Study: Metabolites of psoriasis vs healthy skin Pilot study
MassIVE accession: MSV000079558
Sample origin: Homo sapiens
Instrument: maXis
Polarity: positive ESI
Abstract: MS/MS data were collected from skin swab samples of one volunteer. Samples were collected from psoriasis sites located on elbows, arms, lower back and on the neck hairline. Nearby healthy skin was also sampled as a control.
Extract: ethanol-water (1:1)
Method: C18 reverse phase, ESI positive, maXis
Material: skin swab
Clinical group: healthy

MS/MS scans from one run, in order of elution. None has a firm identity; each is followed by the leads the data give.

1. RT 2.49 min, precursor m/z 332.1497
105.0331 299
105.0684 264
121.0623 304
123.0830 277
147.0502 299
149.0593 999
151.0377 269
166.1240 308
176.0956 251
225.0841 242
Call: Ion formula C18H22NO5+; adduct and structure open. Much of the strong signal is not assigned to this ion.

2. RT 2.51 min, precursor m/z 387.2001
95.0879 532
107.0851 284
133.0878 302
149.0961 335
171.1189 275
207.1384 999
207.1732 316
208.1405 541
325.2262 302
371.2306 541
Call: Tentative composition C19H31O8+. This scan alone may not settle the call. Much of the strong signal is not assigned to this ion.

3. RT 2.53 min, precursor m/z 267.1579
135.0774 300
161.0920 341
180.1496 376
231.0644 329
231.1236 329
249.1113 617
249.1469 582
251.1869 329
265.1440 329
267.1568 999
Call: Precursor loses H2O to 249.1469.

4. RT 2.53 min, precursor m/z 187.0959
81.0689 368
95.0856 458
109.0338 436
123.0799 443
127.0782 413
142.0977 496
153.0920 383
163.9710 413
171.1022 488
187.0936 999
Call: Precursor loses CH2O2 + H2O to 123.0799. Small ions: 171.1022 C9H15O3+, 142.0977 C6H12N3O+, 95.0856 C7H11+.

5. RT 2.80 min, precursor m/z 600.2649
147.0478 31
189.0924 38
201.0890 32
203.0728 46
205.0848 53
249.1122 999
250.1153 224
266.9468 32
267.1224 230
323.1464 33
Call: Tentatively Lyoniresinol 9'-glucoside, COc1cc(C2c3c(cc(OC)c(O)c3OC)CC(CO)C2COC2OC(CO)C(O)C(O)C2O)cc(OC)c1O or a related isomer (C28H38O13, [M+NH4]+). Class: Lignan glycosides.
Candidates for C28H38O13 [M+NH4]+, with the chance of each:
- Lyoniresinol 9'-glucoside, COc1cc(C2c3c(cc(OC)c(O)c3OC)CC(CO)C2COC2OC(CO)C(O)C(O)C2O)cc(OC)c1O: 0.54
- Lyoniresinol 9-glucoside, COc1cc(C2c3c(cc(OC)c(O)c3OC)CC(COC3OC(CO)C(O)C(O)C3O)C2CO)cc(OC)c1O: 0.17
- none of these: 0.29
Peak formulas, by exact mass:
- 249.1122 C14H17O4+
- 267.1224 C14H19O5+

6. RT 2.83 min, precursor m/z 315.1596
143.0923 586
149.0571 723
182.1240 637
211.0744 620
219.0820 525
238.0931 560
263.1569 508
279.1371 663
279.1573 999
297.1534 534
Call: Likely formula C19H22O4 ([M+H]+, ion C19H23O4+). Much of the strong signal is not assigned to this ion.

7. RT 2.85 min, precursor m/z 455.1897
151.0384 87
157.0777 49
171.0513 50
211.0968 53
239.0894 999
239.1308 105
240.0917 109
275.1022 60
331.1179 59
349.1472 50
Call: Tentative composition C20H32NaO10+.
Peak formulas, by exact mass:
- 151.0384 C8H7O3+
- 211.0968 C11H15O4+
- 239.0894 C10H16NaO5+
- 331.1179 C18H19O6+ loss of C2H13NaO4
- 349.1472 C13H26NaO9+ loss of C7H6O

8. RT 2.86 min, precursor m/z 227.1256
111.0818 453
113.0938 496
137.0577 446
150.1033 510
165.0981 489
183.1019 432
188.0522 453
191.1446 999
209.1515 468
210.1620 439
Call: Tentative composition C10H20NaO4+. This ion alone may not settle the call. Much of the strong signal is not assigned to this ion.

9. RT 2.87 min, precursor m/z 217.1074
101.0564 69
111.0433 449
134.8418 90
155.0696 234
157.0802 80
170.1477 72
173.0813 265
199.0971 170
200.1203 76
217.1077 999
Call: Tentative composition C10H17O5+.
Candidates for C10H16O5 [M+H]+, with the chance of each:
- Lactone G (AA-DEG), O=C1CCCCC(=O)OCCOCCO1: 0.14
- CC1OC(=O)C(CCC2OCCO2)C1O: 0.08
- none of these: 0.78
Peak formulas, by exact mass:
- 111.0433 C6H7O2+ loss of C4H10O3
- 155.0696 C8H11O3+ loss of C2H6O2
- 173.0813 C8H13O4+ loss of C2H4O
- 199.0971 C10H15O4+ loss of H2O
- 217.1077 C10H17O5+ precursor

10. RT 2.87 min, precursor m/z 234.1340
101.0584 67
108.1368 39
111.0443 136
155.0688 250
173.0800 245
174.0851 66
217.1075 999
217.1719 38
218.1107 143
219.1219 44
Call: Tentatively Lactone G (AA-DEG), O=C1CCCCC(=O)OCCOCCO1 (C10H16O5, [M+NH4]+). This scan alone may not settle the call.
Candidates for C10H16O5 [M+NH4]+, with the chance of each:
- Lactone G (AA-DEG), O=C1CCCCC(=O)OCCOCCO1: 0.60
- 6-(2-ethenoxyethoxy)-6-oxohexanoic acid, C=COCCOC(=O)CCCCC(=O)O: 0.03
- none of these: 0.37
Peak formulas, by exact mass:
- 111.0443 C6H7O2+ loss of C4H13NO3
- 173.0800 C8H13O4+ loss of C2H7NO
- 217.1075 C10H17O5+ loss of NH3

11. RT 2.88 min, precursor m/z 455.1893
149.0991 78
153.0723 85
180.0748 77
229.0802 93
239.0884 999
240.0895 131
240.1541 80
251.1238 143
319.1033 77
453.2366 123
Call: Tentative composition C20H32NaO10+. This scan alone may not settle the call.
Peak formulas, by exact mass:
- 239.0884 C10H16NaO5+
- 319.1033 C13H19O9+ loss of C7H13NaO

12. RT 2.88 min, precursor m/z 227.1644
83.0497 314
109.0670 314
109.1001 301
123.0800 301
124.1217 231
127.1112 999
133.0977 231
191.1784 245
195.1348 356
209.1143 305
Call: Likely formula C13H22O3 ([M+H]+, ion C13H23O3+). Much of the strong signal is not assigned to this ion.

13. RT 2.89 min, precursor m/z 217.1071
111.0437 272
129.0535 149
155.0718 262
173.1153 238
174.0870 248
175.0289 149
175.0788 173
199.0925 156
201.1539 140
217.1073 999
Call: Ion formula C10H17O5+; adduct and structure open. This scan alone may not settle the call.

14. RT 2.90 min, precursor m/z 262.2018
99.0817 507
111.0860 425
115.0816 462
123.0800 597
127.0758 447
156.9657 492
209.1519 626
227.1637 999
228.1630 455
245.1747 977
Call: Ion formula C13H28NO4+; adduct and structure open. Much of the strong signal is not assigned to this ion.

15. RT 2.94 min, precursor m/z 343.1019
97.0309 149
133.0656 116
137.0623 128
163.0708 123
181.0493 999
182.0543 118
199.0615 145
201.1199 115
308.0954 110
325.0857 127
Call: Tentative composition C15H19O9+. This scan alone may not settle the call.

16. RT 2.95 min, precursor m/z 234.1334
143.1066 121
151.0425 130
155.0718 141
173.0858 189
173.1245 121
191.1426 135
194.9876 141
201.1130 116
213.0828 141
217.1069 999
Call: Tentative composition C10H20NO5+.

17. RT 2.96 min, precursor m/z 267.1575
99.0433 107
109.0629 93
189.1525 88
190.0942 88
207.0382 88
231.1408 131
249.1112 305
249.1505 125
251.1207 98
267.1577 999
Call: Tentative composition C13H24NaO4+. This ion alone may not settle the call.

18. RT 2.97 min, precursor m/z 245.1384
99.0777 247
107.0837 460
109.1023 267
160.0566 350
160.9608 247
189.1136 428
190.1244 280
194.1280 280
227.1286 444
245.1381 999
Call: Tentative composition C12H21O5+. This scan alone may not settle the call. Much of the strong signal is not assigned to this ion.

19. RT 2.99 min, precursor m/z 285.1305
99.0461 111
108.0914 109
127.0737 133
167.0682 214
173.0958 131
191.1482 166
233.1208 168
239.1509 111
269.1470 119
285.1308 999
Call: Tentative composition C12H22NaO6+. This ion alone may not settle the call.

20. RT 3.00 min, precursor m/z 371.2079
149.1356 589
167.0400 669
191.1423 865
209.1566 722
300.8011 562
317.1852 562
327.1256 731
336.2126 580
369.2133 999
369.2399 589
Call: Tentative composition C19H31O7+. This scan alone may not settle the call. Much of the strong signal is not assigned to this ion.

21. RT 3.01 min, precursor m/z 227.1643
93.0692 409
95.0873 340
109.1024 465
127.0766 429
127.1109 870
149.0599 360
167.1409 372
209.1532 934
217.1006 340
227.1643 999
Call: Ion formula C13H23O3+; adduct and structure open.

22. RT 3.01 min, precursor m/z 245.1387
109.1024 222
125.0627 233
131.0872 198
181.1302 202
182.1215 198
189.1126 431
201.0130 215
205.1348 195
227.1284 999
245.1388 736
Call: Likely formula C12H20O5 ([M+H]+, ion C12H21O5+).

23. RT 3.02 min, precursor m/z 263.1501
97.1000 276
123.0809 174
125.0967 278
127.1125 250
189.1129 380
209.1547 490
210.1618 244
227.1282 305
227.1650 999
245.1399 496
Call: Tentative composition C12H23O6+. This scan alone may not settle the call. Much of the strong signal is not assigned to this ion.

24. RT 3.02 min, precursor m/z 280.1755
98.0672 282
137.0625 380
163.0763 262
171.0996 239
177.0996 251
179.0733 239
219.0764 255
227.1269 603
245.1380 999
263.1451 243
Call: Tentative composition C12H26NO6+. Much of the strong signal is not assigned to this ion.

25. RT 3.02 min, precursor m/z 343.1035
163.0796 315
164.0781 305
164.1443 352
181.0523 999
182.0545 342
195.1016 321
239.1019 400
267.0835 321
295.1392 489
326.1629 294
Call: Tentative composition C15H19O9+. This scan alone may not settle the call. Much of the strong signal is not assigned to this ion.

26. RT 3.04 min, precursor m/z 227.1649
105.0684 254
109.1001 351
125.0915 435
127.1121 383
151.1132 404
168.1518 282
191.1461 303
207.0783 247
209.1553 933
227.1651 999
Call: Tentative composition C13H23O3+.

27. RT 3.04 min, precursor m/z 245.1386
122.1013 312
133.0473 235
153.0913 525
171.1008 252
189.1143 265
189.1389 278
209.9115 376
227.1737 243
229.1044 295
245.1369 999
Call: Tentative composition C12H21O5+. Much of the strong signal is not assigned to this ion.

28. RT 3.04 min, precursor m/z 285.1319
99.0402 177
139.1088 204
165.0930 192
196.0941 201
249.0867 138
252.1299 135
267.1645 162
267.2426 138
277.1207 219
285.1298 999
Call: Tentative composition C12H22NaO6+. This ion alone may not settle the call.

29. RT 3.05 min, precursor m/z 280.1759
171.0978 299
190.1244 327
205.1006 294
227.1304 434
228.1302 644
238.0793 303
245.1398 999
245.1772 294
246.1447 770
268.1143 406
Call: Tentative composition C12H26NO6+. This scan alone may not settle the call. Much of the strong signal is not assigned to this ion.

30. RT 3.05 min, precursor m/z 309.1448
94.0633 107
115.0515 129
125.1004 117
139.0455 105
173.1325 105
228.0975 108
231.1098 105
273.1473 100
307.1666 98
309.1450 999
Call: Small ions: 173.1325 C13H17+.
